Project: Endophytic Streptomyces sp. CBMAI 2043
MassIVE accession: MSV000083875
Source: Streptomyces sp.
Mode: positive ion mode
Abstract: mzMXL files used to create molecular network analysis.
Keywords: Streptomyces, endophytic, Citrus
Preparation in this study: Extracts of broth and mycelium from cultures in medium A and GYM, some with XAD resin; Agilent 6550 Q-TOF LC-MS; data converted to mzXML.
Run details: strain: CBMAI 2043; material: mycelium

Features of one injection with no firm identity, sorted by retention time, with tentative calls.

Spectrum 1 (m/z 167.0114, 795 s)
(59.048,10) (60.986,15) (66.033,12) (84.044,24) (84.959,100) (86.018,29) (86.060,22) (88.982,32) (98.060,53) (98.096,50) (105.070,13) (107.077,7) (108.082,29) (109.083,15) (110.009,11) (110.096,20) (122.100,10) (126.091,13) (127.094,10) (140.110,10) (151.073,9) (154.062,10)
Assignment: No annotation.

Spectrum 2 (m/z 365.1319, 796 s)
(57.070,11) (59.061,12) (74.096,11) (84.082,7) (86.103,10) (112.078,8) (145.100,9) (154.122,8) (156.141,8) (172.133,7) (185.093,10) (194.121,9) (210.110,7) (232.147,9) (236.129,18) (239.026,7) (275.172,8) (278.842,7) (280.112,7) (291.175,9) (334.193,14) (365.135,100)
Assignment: By mass alone: 74.096 C4H12N+, 59.061 C2H7N2+, 57.070 C4H9+.

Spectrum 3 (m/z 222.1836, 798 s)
(56.942,6) (58.065,17)[C3H8N+] (59.049,13)[C3H7O+] (73.065,100)[C4H9O+] (74.069,6) (81.070,3) (96.973,3) (97.969,57) (98.062,7) (98.097,7)[C6H12N+] (98.985,11) (101.950,12) (108.081,9)[C7H10N+] (109.065,4) (113.964,6) (126.091,25)[C7H12NO+ (loss of C7H12)] (140.107,10)[C8H14NO+ (loss of C6H10)] (141.958,6) (150.128,32)[C10H16N+ (loss of C4H8O)] (160.114,5) (168.102,4) (192.138,4)
Assignment: Tentative composition C14H24NO+.

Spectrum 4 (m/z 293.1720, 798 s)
(57.070,52)[C4H9+] (58.064,7) (71.086,8)[C5H11+] (81.070,9)[C6H9+] (83.049,11)[C5H7O+] (111.046,20) (121.103,8) (125.060,10)[C7H9O2+] (135.044,7)[C8H7O2+] (153.055,16)[C8H9O3+] (163.041,12) (177.093,7) (181.051,36) (191.108,16) (193.133,8) (195.102,11)[C11H15O3+ (loss of C6H10O)] (209.117,43)[C12H17O3+ (loss of C5H8O)] (210.123,10) (214.918,19) (237.113,41)[C13H17O4+ (loss of C4H8)] (282.135,13) (293.176,100)[C17H25O4+ precursor]
Assignment: The ion is C17H25O4+. This scan alone may not settle the call.

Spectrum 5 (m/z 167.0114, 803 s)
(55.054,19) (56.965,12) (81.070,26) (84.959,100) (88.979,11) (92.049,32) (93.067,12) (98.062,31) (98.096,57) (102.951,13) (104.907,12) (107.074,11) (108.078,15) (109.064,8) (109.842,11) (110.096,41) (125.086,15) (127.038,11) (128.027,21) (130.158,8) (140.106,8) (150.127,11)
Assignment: By mass alone: 92.049 C6H6N+, 55.054 C4H7+.

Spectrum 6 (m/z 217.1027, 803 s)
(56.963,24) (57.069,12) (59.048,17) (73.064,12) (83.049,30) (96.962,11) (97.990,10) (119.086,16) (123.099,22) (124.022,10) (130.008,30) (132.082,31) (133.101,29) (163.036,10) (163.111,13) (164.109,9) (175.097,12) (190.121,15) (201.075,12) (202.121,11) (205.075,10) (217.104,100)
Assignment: By mass alone: 133.101 C10H13+.

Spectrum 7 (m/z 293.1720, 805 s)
(57.070,52)[C4H9+] (58.072,9) (67.053,9)[C5H7+] (73.065,83)[C4H9O+] (85.027,8)[C4H5O2+] (111.044,16)[C6H7O2+] (125.061,10) (153.055,33)[C8H9O3+] (161.095,8)[C11H13O+] (163.041,10) (164.110,9) (181.050,44)[C9H9O4+] (182.054,10) (191.108,23) (195.102,15)[C11H15O3+ (loss of C6H10O)] (209.118,83)[C12H17O3+ (loss of C5H8O)] (210.122,20) (214.918,11) (219.099,23) (237.113,43)[C13H17O4+ (loss of C4H8)] (262.180,13) (293.176,100)[C17H25O4+ precursor]
Assignment: Tentative composition C17H25O4+.

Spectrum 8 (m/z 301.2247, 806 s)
(58.065,28)[C3H8N+] (98.096,57)[C6H12N+] (138.128,13)[C9H16N+] (140.106,8) (150.090,10) (150.128,98)[C10H16N+] (151.132,8) (152.107,24)[C9H14NO+] (164.108,46)[C10H14NO+] (166.123,12)[C10H16NO+] (202.121,9) (228.139,100)[C15H18NO+ (loss of C4H11N)] (228.173,7) (229.142,23) (244.169,8)[C16H22NO+ (loss of C3H7N)] (270.174,80) (271.176,10) (285.197,19)[C18H25N2O+ (loss of CH4)] (285.232,18) (286.195,8) (286.231,9) (301.227,70)[C19H29N2O+ precursor]
Assignment: Tentative composition C19H29N2O+.

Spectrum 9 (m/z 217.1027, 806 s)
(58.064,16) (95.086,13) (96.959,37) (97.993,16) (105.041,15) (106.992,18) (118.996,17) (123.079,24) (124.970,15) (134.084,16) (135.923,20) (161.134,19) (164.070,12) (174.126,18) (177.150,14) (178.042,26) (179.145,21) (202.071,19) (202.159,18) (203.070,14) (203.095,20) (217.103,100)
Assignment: By mass alone: 95.086 C7H11+.

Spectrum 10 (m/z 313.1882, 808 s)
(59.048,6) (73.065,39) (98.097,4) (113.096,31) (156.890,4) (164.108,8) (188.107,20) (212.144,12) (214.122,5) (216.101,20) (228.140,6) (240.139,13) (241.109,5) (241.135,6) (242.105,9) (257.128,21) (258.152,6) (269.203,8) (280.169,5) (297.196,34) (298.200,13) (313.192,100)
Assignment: Losses from the precursor: C4H8 to 257.128. Tentative formulas, best first: C19H25N2O2+ (77% of fragment height). If right, neutral C19H24N2O2, [M+H]+. Under C19H25N2O2+: fragment formulas: 257.128 C15H17N2O2+, 240.139 C16H18NO+, 216.101 C13H14NO2+, 214.122 C14H16NO+, 212.144 C15H18N+, 188.107 C12H14NO+, 164.108 C10H14NO+, 113.096 C7H13O+, 98.097 C6H12N+, 73.065 C4H9O+, 59.048 C3H7O+.

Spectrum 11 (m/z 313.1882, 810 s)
(58.064,8)[C3H8N+] (59.048,10)[C3H7O+] (73.064,31)[C4H9O+] (110.095,5) (113.096,25)[C7H13O+] (150.128,10)[C10H16N+] (164.108,13)[C10H14NO+] (172.110,11) (199.099,5)[C13H13NO+•] (215.130,11)[C14H17NO+•] (216.101,11)[C13H14NO2+ (loss of C6H11N)] (216.128,5) (228.138,14)[C15H18NO+ (loss of C4H7NO)] (241.108,5) (241.134,5)[C15H17N2O+ (loss of C4H8O)] (242.105,21)[C14H14N2O2+•] (243.105,6) (257.129,30)[C15H17N2O2+ (loss of C4H8)] (258.148,21) (287.208,6) (297.197,8) (313.191,100)[C19H25N2O2+ precursor]
Assignment: Tentative composition C19H25N2O2+.

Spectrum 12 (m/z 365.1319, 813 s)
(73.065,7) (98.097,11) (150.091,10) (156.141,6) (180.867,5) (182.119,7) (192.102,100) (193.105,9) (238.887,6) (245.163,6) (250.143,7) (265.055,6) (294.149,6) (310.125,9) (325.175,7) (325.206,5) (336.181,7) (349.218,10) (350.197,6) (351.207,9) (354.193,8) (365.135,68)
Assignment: By mass alone: 98.097 C6H12N+. Tentative formulas, best first: C17H21N2O7+ (35% of fragment height).

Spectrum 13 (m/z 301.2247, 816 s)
(58.065,16)[C3H8N+] (98.097,31)[C6H12N+] (135.103,6) (138.125,8) (148.111,8) (150.128,100)[C10H16N+] (151.132,12) (152.108,14)[C9H14NO+] (164.107,24)[C10H14NO+] (188.143,6)[C13H18N+] (189.102,7)[C11H13N2O+] (204.128,15) (205.134,11)[C12H17N2O+ (loss of C7H12)] (228.137,11) (228.174,11)[C16H22N+ (loss of C3H7NO)] (245.168,14) (246.186,10)[C16H24NO+ (loss of C3H5N)] (255.185,6)[C17H23N2+ (loss of C2H6O)] (258.174,7) (273.197,9)[C17H25N2O+ (loss of C2H4)] (285.232,11) (301.227,90)[C19H29N2O+ precursor]
Assignment: Tentative composition C19H29N2O+.

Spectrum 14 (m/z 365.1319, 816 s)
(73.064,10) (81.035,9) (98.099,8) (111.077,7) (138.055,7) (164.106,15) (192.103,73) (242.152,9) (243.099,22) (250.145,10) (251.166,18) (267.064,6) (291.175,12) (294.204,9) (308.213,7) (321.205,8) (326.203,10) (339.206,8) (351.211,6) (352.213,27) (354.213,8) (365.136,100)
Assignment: By mass alone: 138.055 C7H8NO2+.

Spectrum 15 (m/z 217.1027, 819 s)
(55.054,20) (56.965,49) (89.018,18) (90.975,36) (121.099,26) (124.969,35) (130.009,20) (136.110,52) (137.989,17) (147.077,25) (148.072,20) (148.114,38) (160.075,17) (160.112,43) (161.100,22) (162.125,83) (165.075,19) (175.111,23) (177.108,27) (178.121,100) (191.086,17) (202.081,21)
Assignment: By mass alone: 55.054 C4H7+.

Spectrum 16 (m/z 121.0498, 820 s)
(55.054,2) (56.964,4) (58.065,1) (61.011,2) (67.029,11)[C3H3N2+ (loss of C2H2N2)] (67.054,2) (68.048,2) (70.014,2) (77.038,1) (79.053,2) (80.049,2) (84.079,5) (93.071,1) (94.040,27)[C4H4N3+ (loss of HCN)] (94.064,2) (95.042,3) (105.067,4) (106.072,1) (107.072,3) (108.065,3) (113.045,2) (121.051,100)[C5H5N4+ precursor]
Assignment: C5H5N4+; most likely C5H4N4 as [M+H]+. No structure assigned. This spectrum alone may not be enough to confirm it.
Ranked candidates for C5H4N4 [M+H]+: Purine, c1ncc2nc[nH]c2n1 51%; something else 49%

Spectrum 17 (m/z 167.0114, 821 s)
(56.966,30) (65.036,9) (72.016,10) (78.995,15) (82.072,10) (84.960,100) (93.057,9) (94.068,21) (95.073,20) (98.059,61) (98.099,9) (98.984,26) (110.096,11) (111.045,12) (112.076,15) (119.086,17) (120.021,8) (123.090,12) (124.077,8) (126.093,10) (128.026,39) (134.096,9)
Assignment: Unknown.

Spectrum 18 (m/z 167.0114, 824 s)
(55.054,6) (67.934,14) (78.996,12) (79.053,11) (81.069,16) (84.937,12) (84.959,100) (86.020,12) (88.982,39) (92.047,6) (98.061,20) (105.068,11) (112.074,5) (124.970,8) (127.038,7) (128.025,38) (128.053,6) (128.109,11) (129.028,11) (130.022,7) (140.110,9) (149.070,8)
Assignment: By mass alone: 55.054 C4H7+.

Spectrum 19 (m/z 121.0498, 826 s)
(52.017,5) (56.964,8) (58.064,2) (61.007,2) (67.029,13)[C3H3N2+ (loss of C2H2N2)] (67.053,2) (68.034,2) (79.054,2) (80.049,5) (81.057,1) (81.070,1) (83.049,2) (94.040,34)[C4H4N3+ (loss of HCN)] (95.044,5) (105.073,1) (106.064,3) (107.049,2) (107.072,2) (121.051,100)[C5H5N4+ precursor]
Assignment: Tentative composition C5H5N4+. This spectrum alone may not be enough to confirm it.
Ranked candidates for C5H4N4 [M+H]+: Purine, c1ncc2nc[nH]c2n1 51%; something else 49%

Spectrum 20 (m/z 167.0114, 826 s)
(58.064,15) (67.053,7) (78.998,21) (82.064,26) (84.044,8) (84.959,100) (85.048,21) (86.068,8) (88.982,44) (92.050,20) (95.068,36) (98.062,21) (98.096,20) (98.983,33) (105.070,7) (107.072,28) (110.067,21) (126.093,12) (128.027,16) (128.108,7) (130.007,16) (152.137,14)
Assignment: By mass alone: 92.050 C6H6N+.

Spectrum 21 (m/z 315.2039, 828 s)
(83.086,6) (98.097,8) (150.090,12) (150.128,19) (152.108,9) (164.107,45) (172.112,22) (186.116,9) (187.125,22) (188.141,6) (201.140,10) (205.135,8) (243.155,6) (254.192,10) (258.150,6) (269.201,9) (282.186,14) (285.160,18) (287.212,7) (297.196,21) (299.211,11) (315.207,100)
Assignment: Losses from the precursor: H2O to 297.196, CO to 287.212, CH2O2 to 269.201. By mass alone: 164.107 C10H14NO+, 152.108 C9H14NO+, 150.128 C10H16N+, 98.097 C6H12N+, 83.086 C6H11+.

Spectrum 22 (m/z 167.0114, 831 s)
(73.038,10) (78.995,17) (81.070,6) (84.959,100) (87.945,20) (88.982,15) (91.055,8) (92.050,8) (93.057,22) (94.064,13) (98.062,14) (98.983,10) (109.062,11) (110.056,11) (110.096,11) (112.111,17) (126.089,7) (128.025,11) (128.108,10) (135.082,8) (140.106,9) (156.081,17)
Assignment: No confident match or formula.
